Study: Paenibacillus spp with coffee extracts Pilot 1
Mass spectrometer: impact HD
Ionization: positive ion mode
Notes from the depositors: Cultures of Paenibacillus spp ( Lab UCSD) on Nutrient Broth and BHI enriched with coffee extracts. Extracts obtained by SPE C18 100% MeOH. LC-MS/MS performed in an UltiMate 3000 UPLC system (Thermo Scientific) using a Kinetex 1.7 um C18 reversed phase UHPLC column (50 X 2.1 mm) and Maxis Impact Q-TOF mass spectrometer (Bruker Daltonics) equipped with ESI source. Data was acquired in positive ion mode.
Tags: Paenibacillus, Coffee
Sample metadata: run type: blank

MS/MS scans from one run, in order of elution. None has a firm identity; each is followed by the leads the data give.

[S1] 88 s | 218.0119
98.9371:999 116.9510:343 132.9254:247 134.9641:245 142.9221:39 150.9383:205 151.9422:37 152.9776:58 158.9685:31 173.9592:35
Reads as inorganic or metal-containing ion. Estimated probability 0.80.

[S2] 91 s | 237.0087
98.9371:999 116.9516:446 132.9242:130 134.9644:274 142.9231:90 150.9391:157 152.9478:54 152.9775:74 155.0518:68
Reads as inorganic or metal-containing ion. Estimated probability 0.80.

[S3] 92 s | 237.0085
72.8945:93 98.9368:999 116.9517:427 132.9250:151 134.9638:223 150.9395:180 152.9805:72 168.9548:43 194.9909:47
Reads as inorganic or metal-containing ion. Estimated probability 0.80.

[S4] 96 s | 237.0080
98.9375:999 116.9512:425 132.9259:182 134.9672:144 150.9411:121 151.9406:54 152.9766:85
Reads as inorganic or metal-containing ion. Estimated probability 0.80.

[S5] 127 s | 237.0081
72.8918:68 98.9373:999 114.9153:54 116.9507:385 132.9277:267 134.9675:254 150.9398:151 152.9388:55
Reads as inorganic or metal-containing ion. Estimated probability 0.80.

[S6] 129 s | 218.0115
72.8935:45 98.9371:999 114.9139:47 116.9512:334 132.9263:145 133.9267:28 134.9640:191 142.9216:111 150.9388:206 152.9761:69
Reads as inorganic or metal-containing ion. Estimated probability 0.80.

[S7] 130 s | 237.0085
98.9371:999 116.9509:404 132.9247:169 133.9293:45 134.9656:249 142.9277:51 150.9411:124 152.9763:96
Reads as inorganic or metal-containing ion. Estimated probability 0.80.

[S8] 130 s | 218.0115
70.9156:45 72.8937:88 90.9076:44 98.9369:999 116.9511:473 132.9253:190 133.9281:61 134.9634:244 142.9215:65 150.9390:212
Reads as inorganic or metal-containing ion. Estimated probability 0.80.

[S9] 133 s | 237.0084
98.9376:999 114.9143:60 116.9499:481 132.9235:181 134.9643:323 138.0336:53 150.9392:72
Reads as inorganic or metal-containing ion. Estimated probability 0.80.

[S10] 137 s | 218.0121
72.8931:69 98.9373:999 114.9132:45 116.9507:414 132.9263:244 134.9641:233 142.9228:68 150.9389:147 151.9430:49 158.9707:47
Reads as inorganic or metal-containing ion. Estimated probability 0.80.

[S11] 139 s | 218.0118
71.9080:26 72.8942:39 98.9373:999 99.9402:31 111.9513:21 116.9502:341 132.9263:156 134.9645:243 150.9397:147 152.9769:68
Reads as inorganic or metal-containing ion. Estimated probability 0.80.

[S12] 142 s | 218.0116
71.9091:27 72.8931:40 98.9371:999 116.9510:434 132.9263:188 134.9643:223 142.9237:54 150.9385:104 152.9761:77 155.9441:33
Reads as inorganic or metal-containing ion. Estimated probability 0.80.

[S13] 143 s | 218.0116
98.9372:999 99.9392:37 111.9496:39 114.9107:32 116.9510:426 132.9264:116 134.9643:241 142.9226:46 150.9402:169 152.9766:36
Reads as inorganic or metal-containing ion. Estimated probability 0.80.

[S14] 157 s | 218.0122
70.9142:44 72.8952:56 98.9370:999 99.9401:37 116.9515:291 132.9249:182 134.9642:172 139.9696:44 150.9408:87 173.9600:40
Reads as inorganic or metal-containing ion. Estimated probability 0.80.

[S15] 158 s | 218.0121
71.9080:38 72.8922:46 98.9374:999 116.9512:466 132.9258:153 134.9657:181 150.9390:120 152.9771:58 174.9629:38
Reads as inorganic or metal-containing ion. Estimated probability 0.80.

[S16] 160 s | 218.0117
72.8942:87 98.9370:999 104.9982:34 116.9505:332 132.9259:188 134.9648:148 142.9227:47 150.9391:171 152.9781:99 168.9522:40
Reads as inorganic or metal-containing ion. Estimated probability 0.80.

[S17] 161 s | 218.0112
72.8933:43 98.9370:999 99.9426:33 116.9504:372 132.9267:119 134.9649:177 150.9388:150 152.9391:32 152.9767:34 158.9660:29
Reads as inorganic or metal-containing ion. Estimated probability 0.80.

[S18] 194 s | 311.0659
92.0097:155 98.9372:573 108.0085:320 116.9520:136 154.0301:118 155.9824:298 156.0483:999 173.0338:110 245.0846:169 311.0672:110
No annotation.

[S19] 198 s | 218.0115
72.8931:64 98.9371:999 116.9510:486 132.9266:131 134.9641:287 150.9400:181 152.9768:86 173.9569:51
Reads as inorganic or metal-containing ion. Estimated probability 0.80.

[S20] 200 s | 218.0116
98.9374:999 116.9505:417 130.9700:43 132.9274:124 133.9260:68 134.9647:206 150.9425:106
Reads as inorganic or metal-containing ion. Estimated probability 0.80.

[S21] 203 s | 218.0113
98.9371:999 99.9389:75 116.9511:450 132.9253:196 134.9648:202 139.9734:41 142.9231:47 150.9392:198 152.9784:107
Reads as inorganic or metal-containing ion. Estimated probability 0.80.

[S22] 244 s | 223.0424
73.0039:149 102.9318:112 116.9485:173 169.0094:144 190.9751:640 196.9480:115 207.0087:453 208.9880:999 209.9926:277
Probably not a sample metabolite as such: iron adduct ion, FeC7H18NOCl+. Estimated probability 0.59.

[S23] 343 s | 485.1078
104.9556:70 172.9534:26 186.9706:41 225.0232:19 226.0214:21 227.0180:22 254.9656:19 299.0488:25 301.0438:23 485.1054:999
Reads as metal adduct ion. Estimated probability 0.58.

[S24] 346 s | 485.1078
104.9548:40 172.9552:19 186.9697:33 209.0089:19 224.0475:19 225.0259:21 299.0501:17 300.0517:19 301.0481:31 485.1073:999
Reads as metal adduct ion. Estimated probability 0.58.

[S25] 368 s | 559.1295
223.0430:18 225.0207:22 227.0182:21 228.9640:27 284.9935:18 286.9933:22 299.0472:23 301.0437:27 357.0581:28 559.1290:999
Tentative formulas, best first: C17H28N4O15P+ 0.08.

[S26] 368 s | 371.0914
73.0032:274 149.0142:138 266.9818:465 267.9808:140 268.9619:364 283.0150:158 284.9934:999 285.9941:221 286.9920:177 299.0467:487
Probably not a sample metabolite as such: iron adduct ion, FeC14H23N2O6+. A better scan would help confirm this. Estimated probability 0.73.

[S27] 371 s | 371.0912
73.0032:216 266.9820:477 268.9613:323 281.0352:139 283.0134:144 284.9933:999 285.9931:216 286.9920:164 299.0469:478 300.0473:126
Probably not a sample metabolite as such: iron adduct ion, FeC14H23N2O6+. A better scan would help confirm this. Estimated probability 0.73.

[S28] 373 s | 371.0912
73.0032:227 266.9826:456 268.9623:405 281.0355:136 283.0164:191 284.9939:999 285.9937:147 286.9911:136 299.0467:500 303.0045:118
Probably not a sample metabolite as such: iron adduct ion, FeC14H23N2O6+. A better scan would help confirm this. Estimated probability 0.73.

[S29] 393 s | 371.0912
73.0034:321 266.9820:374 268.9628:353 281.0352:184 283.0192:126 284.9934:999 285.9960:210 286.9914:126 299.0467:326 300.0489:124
Tentative formulas, best first: C15H19N2O7S+ 0.20.

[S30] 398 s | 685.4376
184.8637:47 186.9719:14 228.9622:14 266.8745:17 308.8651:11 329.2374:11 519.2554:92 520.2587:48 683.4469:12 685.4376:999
Tentative composition C42H63NaO4P+. This ion alone may not settle the call.
